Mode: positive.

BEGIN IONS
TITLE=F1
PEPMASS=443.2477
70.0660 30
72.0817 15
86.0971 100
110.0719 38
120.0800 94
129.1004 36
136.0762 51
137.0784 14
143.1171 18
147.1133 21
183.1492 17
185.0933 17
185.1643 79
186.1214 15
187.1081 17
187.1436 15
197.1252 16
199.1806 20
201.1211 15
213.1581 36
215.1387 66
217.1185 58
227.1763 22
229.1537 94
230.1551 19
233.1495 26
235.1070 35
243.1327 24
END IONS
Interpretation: C20H35N4O7+; most likely C20H34N4O7 as [M+H]+. No structure assigned. This scan alone may not settle the call. Confidence 0.73. Retention time: 2.9 min.
Peak assignments: m/z 86.0971 C5H12N+ | m/z 110.0719 C5H8N3+ | m/z 136.0762 C8H10NO+ | m/z 143.1171 C7H15N2O+ | m/z 147.1133 C6H15N2O2+ | m/z 183.1492 C10H19N2O+ | m/z 185.1643 C10H21N2O+ | m/z 187.1081 C8H15N2O3+ | m/z 187.1436 C9H19N2O2+ | m/z 199.1806 C11H23N2O+ | m/z 215.1387 C10H19N2O3+ | m/z 217.1185 C9H17N2O4+ | m/z 229.1537 C11H21N2O3+ | m/z 233.1495 C10H21N2O4+ | m/z 235.1070 C12H15N2O3+ | m/z 243.1327 C11H19N2O4+

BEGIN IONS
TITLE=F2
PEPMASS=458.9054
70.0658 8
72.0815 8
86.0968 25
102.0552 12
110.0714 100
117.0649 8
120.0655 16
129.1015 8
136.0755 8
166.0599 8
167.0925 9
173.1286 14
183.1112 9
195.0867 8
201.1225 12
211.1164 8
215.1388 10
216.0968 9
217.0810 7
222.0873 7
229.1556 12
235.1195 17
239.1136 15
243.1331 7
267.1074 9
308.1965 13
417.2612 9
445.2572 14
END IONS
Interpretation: Fragments with one fitting formula: 173.1286 C8H17N2O2+, 167.0925 C7H11N4O+, 136.0755 C8H10NO+, 102.0552 C4H8NO2+, 86.0968 C5H12N+. Commonly read as 86.0968 (leucine or isoleucine immonium), though other structures fit. No formula scored well. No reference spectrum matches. Retention time: 3.0 min.

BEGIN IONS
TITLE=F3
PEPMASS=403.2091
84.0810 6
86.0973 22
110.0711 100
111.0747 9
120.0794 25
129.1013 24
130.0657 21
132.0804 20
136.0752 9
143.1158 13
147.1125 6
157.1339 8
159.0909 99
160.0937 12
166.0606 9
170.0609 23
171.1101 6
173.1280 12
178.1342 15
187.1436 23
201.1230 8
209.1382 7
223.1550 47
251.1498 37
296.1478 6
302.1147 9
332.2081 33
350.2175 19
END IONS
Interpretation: Fragments with one fitting formula: 173.1280 C8H17N2O2+, 159.0909 C10H11N2+, 157.1339 C8H17N2O+, 147.1125 C6H15N2O2+, 132.0804 C9H10N+, 110.0711 C5H8N3+, 84.0810 C5H10N+. Commonly read as 159.0909 (tryptophan immonium), 110.0711 (histidine immonium), though other structures fit. No formula scored well. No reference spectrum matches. Retention time: 3.1 min.

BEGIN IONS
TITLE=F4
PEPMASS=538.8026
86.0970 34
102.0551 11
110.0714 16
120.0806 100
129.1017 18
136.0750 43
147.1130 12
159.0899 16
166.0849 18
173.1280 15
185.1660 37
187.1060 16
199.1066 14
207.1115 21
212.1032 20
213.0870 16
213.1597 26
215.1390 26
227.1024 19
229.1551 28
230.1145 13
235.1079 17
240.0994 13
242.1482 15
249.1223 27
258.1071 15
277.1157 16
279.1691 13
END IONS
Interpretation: Fragments with one fitting formula: 173.1280 C8H17N2O2+, 147.1130 C6H15N2O2+, 102.0551 C4H8NO2+, 86.0970 C5H12N+. Commonly read as 86.0970 (leucine or isoleucine immonium), though other structures fit. No formula scored well. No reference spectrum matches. Retention time: 3.3 min.

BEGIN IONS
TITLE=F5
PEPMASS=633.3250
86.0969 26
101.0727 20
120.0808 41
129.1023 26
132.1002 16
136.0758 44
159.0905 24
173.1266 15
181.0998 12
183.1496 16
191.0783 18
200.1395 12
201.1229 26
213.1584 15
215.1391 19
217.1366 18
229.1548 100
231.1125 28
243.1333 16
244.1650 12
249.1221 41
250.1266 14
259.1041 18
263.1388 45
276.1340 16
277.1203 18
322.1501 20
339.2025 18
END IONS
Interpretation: Best ion formula, uncertain: C30H45N6O9+. Confidence 0.56. Retention time: 3.4 min.
Peak assignments: m/z 86.0969 C5H12N+ | m/z 129.1023 C6H13N2O+ | m/z 136.0758 C8H10NO+ | m/z 159.0905 C10H11N2+ | m/z 181.0998 C14H13+ | m/z 183.1496 C10H19N2O+ | m/z 200.1395 C9H18N3O2+ | m/z 201.1229 C9H17N2O3+ | m/z 215.1391 C10H19N2O3+ | m/z 229.1548 C11H21N2O3+ | m/z 231.1125 C13H15N2O2+ | m/z 243.1333 C11H19N2O4+ | m/z 244.1650 C11H22N3O3+ | m/z 249.1221 C13H17N2O3+ | m/z 259.1041 C9H15N4O5+ | m/z 263.1388 C14H19N2O3+ | m/z 276.1340 C14H18N3O3+ | m/z 339.2025 C16H27N4O4+

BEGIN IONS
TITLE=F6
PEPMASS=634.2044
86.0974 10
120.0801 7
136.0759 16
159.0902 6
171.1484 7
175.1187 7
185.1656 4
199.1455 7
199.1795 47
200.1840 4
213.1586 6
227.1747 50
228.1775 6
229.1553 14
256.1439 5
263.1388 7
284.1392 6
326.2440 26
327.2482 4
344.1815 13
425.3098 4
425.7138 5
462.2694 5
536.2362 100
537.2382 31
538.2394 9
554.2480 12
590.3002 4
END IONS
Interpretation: Mass differences fit SO3 to 554.2480. Fragments with one fitting formula: 136.0759 C8H10NO+. Commonly read as 136.0759 (tyrosine immonium), though other structures fit. No formula scored well. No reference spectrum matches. Retention time: 3.9 min.

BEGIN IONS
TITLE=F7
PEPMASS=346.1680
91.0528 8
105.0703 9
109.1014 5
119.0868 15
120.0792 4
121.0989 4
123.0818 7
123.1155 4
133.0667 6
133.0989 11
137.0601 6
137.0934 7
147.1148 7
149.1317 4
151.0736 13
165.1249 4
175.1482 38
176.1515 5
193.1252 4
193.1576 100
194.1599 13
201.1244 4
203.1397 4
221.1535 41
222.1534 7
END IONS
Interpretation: Fragments with one fitting formula: 137.0601 C8H9O2+, 105.0703 C8H9+. No formula scored well. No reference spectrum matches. Retention time: 4.0 min.

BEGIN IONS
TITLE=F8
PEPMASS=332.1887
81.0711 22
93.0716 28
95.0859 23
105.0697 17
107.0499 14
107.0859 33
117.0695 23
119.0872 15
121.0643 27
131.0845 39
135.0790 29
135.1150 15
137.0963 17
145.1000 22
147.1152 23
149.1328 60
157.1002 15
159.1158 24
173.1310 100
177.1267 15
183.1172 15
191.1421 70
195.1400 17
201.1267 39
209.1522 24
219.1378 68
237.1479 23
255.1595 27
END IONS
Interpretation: The ion is C16H30NO4S+. Confidence 0.90. Retention time: 4.1 min.
Peak assignments: m/z 95.0859 C7H11+ | m/z 105.0697 C8H9+ | m/z 107.0499 C7H7O+ | m/z 107.0859 C8H11+ | m/z 117.0695 C9H9+ | m/z 121.0643 C8H9O+ | m/z 131.0845 C10H11+ | m/z 137.0963 C9H13O+ | m/z 145.1000 C11H13+ | m/z 149.1328 C11H17+ | m/z 157.1002 C12H13+ | m/z 159.1158 C12H15+ | m/z 177.1267 C12H17O+ | m/z 183.1172 C14H15+ | m/z 191.1421 C13H19O+ | m/z 201.1267 C14H17O+ | m/z 219.1378 C14H19O2+ | m/z 237.1479 C14H21O3+ (C2H9NOS lost) | m/z 255.1595 C14H23O4+ (C2H7NS lost)

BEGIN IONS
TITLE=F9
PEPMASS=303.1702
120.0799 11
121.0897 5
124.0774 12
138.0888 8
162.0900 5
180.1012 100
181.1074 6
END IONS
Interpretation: Best ion formula, uncertain: C17H23N2O3+. The call may need more than this one scan. Confidence 0.61. Retention time: 4.3 min.
Peak assignments: m/z 162.0900 C10H12NO+ | m/z 180.1012 C10H14NO2+
Possible structures for C17H22N2O3 [M+H]+ (probability): CCC1=C(C)C(=O)NC1=Cc1[nH]c(C)c(CCC(=O)O)c1C, p=11% | something else, p=89%

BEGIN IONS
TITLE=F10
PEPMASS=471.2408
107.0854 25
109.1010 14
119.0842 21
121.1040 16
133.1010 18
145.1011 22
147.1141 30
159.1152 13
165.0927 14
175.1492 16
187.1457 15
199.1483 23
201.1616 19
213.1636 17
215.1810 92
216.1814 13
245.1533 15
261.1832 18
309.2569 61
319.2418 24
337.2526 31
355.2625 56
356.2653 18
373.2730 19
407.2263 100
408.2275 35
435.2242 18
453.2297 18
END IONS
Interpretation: Mass differences fit H2O to 453.2297. Fragments with one fitting formula: 145.1011 C11H13+, 133.1010 C10H13+, 109.1010 C8H13+, 107.0854 C8H11+. No formula scored well. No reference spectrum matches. Retention time: 4.7 min.

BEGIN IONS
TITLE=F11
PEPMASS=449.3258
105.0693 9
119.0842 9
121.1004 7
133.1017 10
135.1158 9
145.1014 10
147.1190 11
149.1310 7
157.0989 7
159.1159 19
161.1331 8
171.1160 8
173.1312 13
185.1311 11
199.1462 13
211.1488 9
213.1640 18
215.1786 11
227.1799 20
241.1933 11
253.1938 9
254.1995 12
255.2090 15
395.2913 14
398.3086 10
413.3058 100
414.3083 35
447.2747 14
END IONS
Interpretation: Best ion formula, uncertain: C27H45O5+. This ion alone may not settle the call. Confidence 0.78. Retention time: 4.7 min.
Peak assignments: m/z 105.0693 C8H9+ | m/z 121.1004 C9H13+ | m/z 133.1017 C10H13+ | m/z 135.1158 C10H15+ | m/z 145.1014 C11H13+ | m/z 159.1159 C12H15+ | m/z 161.1331 C12H17+ | m/z 171.1160 C13H15+ | m/z 173.1312 C13H17+ | m/z 213.1640 C16H21+ | m/z 215.1786 C16H23+ | m/z 227.1799 C17H23+ | m/z 413.3058 C27H41O3+ (2 H2O lost)

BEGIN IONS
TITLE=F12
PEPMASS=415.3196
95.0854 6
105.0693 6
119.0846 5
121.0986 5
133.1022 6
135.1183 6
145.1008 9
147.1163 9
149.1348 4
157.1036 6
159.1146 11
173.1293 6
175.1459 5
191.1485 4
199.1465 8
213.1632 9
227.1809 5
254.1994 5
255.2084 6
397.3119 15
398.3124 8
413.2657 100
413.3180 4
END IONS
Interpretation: Best ion formula, uncertain: C27H43O3+. This scan alone may not settle the call. Much of the strong signal is not assigned to this ion. Retention time: 5.7 min.

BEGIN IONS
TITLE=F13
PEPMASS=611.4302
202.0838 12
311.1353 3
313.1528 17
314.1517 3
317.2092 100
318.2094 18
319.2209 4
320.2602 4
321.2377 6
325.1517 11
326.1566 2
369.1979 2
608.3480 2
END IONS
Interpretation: Best ion formula, uncertain: C36H60NaO6+. Confidence 0.72. Retention time: 6.8 min.

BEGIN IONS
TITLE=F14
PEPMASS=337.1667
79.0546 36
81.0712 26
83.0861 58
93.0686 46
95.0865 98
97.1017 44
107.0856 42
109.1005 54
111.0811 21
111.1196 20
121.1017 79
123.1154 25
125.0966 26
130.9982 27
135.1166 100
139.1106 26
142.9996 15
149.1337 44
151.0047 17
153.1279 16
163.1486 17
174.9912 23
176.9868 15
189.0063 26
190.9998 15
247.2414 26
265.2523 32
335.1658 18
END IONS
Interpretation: Fragments with one fitting formula: 135.1166 C10H15+, 109.1005 C8H13+, 107.0856 C8H11+, 97.1017 C7H13+, 83.0861 C6H11+, 79.0546 C6H7+. No formula scored well. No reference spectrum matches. Retention time: 8.1 min.

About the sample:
Species: Mus musculus
Acquired on: impact
Study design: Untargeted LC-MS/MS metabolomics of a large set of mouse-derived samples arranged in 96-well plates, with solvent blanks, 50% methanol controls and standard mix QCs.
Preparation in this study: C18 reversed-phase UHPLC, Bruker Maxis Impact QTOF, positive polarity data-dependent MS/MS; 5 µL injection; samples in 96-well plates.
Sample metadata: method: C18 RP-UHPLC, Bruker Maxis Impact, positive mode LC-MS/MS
